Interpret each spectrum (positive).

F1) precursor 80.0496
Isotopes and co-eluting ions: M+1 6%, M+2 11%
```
53.0388  7 <C4H5+ (HCN lost)>
55.7946  2
57.8699  2
73.9909  2
80.0499  100 <precursor>
```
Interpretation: Composition C5H6N+; not identified further. This scan alone may not settle the call. Estimated probability 0.97. RT = 240 s Energy setting: 35.

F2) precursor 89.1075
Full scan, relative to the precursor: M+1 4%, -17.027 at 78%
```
50.4480  5
54.6754  5
60.0447  6
60.5384  5
72.0812  100 <C4H10N+ (NH3 lost)>
73.8068  6
```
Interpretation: Likely formula C4H12N2 ([M+H]+, ion C4H13N2+). Likely class: Organonitrogen compounds. Estimated probability 0.90. RT = 236 s Energy setting: 35.
Chance of each structure for C4H12N2 [M+H]+: Putrescine, NCCCCN, p=8%; 1,1-Dimethylethylenediamine, CN(C)CCN, p=5%; N-Ethylethylenediamine, CCNCCN, p=4%; none of these, p=83%

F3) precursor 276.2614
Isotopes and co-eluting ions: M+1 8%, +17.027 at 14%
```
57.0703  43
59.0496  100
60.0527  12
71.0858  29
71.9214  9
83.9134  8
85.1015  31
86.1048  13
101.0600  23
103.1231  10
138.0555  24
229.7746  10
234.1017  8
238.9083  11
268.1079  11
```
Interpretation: Likely formula C16H34O3 ([M+H]+, ion C16H35O3+). What was isolated is the M+1 isotope of that ion. Estimated probability 0.91. RT = 238 s Energy setting: 35.

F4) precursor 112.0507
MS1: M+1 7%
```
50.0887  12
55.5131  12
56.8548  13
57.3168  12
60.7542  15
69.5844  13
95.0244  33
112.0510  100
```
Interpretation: Composition C4H6N3O+; not identified further. This scan alone may not settle the call. RT = 233 s Energy setting: 35.

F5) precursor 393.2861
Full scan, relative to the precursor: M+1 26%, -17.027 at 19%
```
376.2611  100 <C21H34N3O3+ (NH3 lost)>
```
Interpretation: [M+NH4]+ of C21H33N3O3; a weak lead is CC(C)(C)C(=O)Nc1cc(NC(=O)C(C)(C)C)cc(NC(=O)C(C)(C)C)c1 or something close to it. Likely class: Benzene and substituted derivatives. Estimated probability 0.50. RT = 246 s Energy setting: 35.
Chance of each structure for C21H33N3O3 [M+NH4]+: CC(C)(C)C(=O)Nc1cc(NC(=O)C(C)(C)C)cc(NC(=O)C(C)(C)C)c1, p=36%; none of these, p=64%

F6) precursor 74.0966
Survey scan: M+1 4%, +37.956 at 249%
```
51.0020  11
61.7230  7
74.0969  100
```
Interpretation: Ion formula probably C4H12N+. This scan alone may not settle the call. RT = 236 s Energy setting: 35.

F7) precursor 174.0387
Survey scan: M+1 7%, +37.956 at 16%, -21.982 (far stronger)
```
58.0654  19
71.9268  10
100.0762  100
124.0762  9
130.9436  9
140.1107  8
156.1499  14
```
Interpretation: Composition C5H5N5NaO+; not identified further. Another ion of the same compound would help confirm this. Some main peaks are unassigned, so the spectrum may be mixed. RT = 240 s Energy setting: 35.

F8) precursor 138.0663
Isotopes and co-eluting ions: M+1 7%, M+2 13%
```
56.0133  100 <C2H2NO+ (C4H6N2 lost)>
123.9125  69
```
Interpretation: Composition C6H8N3O+; not identified further. This scan alone may not settle the call. Estimated probability 0.95. RT = 233 s Energy setting: 35.

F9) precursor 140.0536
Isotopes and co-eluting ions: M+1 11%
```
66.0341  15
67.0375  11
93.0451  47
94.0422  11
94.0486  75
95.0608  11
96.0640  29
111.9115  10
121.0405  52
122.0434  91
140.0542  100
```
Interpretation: Composition C6H7N2O2+; not identified further. What was isolated is the M+1 isotope of that ion. RT = 246 s Energy setting: 35.

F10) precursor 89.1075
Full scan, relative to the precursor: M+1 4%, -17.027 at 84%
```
60.0447  6
72.0812  100 <C4H10N+ (NH3 lost)>
81.0386  6
86.1048  6
```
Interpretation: Likely formula C4H12N2 ([M+H]+, ion C4H13N2+). Likely class: Organonitrogen compounds. Estimated probability 0.89. RT = 246 s Energy setting: 35.
Chance of each structure for C4H12N2 [M+H]+: Putrescine, NCCCCN, p=30%; 1,1-Dimethylethylenediamine, CN(C)CCN, p=4%; N-Ethylethylenediamine, CCNCCN, p=3%; none of these, p=63%

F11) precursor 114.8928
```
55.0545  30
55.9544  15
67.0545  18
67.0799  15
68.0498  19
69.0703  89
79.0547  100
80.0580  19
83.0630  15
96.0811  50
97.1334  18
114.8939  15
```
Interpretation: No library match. No confident formula. The spectrum may be mixed. RT = 242 s Energy setting: 35.

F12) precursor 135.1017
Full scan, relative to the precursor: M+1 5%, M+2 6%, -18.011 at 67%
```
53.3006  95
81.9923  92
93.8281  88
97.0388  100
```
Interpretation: Composition C6H15O3+; not identified further. This scan alone may not settle the call. Some main peaks are unassigned, so the spectrum may be mixed. RT = 239 s Energy setting: 35.

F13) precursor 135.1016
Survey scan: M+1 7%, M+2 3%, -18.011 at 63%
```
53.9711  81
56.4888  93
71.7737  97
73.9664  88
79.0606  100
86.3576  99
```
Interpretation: Ion formula probably C6H15O3+. Some main peaks are unassigned, so the spectrum may be mixed. RT = 233 s Energy setting: 35.

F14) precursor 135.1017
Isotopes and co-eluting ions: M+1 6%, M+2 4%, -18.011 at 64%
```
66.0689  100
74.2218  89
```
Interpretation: Composition C6H15O3+; not identified further. This scan alone may not settle the call. RT = 244 s Energy setting: 35.

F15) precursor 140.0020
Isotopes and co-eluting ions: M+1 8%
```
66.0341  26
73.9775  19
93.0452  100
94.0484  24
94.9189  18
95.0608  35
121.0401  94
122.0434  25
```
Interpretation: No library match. No confident formula. RT = 239 s Energy setting: 35.

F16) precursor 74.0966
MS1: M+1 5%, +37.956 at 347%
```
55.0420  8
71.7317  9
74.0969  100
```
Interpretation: Ion formula probably C4H12N+. This scan alone may not settle the call. RT = 242 s Energy setting: 35.

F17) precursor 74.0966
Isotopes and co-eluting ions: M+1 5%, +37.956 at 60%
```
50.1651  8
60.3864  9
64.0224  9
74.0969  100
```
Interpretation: Ion formula probably C4H12N+. This scan alone may not settle the call. RT = 231 s Energy setting: 35.

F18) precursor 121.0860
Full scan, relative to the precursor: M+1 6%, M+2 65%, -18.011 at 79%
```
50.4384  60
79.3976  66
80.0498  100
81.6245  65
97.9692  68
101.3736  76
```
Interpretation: Ion formula probably C5H13O3+. This scan alone may not settle the call. Some main peaks are unassigned, so the spectrum may be mixed. RT = 232 s Energy setting: 35.

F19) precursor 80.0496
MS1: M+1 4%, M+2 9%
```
53.0388  8 <C4H5+ (HCN lost)>
57.4588  2
80.0499  100 <precursor>
```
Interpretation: Composition C5H6N+; not identified further. This scan alone may not settle the call. Estimated probability 0.96. RT = 245 s Energy setting: 35.

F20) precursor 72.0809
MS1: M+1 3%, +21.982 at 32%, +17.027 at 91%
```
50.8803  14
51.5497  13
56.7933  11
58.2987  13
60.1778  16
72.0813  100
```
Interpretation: Composition C4H10N+; not identified further. Another ion of the same compound would help confirm this. RT = 242 s Energy setting: 35.

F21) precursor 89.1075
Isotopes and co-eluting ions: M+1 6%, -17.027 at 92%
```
57.4002  5
57.6785  5
58.2882  4
60.0448  5
72.0812  100 <C4H10N+ (NH3 lost)>
78.5476  5
85.1141  5
87.4533  5
```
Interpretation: Likely formula C4H12N2 ([M+H]+, ion C4H13N2+). Likely class: Organonitrogen compounds. Estimated probability 0.84. RT = 241 s Energy setting: 35.
Chance of each structure for C4H12N2 [M+H]+: Putrescine, NCCCCN, p=37%; 1,1-Dimethylethylenediamine, CN(C)CCN, p=6%; N-Ethylethylenediamine, CCNCCN, p=4%; none of these, p=53%

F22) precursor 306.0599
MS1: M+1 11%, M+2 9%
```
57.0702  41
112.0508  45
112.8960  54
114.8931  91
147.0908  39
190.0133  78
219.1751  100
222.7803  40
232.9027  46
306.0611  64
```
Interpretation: Composition C10H13KN5O4+; not identified further. Another ion of the same compound would help confirm this. Some main peaks are unassigned, so the spectrum may be mixed. RT = 242 s Energy setting: 35.

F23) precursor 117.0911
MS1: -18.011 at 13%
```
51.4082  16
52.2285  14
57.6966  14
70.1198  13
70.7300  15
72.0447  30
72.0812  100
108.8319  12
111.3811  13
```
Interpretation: Likely formula C6H12O2 ([M+H]+, ion C6H13O2+). Some main peaks are unassigned, so the spectrum may be mixed. RT = 234 s Energy setting: 35.

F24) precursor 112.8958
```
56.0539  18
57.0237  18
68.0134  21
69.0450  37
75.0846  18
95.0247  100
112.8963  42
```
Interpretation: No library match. No confident formula. RT = 245 s Energy setting: 35.

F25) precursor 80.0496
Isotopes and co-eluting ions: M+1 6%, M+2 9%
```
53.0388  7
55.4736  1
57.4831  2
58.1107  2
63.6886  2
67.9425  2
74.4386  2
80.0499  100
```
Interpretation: Composition C5H6N+; not identified further. This scan alone may not settle the call. RT = 235 s Energy setting: 35.

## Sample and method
Source: Vibrio cholerae
Instrument: Thermo Fusion Orbitrap
Strain: N16961 background
Method: hilic pos
Material: bacterial cells
Run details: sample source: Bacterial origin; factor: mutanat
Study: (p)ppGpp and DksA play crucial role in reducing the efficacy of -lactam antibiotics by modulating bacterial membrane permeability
